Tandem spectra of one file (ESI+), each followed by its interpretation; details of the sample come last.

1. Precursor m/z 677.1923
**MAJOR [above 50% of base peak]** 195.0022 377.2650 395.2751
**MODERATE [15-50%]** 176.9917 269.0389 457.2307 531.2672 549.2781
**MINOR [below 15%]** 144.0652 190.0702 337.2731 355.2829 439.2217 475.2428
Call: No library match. No confident formula. Small ions: 144.0652 C6H10NO3+. It comes off at 547 s.

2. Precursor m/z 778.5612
**MAJOR [above 50% of base peak]** 778.5573
**MODERATE [15-50%]** 184.0724
**MINOR [below 15%]** 100.1112 144.1014 162.1122 174.8939 200.1281 373.2729 450.3140 476.3336 494.3460 502.3548 520.3600 521.3613
Call: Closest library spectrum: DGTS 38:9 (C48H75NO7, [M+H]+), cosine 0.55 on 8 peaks; too weak to name it. No confident formula. Small ions: 162.1122 C7H16NO3+, 144.1014 C7H14NO2+, 100.1112 C6H14N+. It comes off at 627 s.

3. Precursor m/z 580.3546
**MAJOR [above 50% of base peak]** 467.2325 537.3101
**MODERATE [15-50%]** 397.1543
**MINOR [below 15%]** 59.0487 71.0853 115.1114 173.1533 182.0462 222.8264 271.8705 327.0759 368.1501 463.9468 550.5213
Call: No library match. No confident formula. Small ions: 173.1533 C10H21O2+, 59.0487 C3H7O+. It comes off at 703 s.

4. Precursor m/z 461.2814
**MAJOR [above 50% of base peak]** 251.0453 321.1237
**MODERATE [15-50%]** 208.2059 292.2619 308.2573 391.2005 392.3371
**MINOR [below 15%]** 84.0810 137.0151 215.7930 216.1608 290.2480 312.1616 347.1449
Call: Likely formula C27H41O4P ([M+H]+, ion C27H42O4P+). Class: Organic phosphoric acids and derivatives. This scan alone may not settle the call. It comes off at 836 s.
Peak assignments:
  251.0453 C12H12O4P+
  321.1237 C17H22O4P+
  391.2005 C22H32O4P+ loss of C5H10

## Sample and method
Source given for the study: environmental samples
Acquired on: LTQ Orbitrap Elite
This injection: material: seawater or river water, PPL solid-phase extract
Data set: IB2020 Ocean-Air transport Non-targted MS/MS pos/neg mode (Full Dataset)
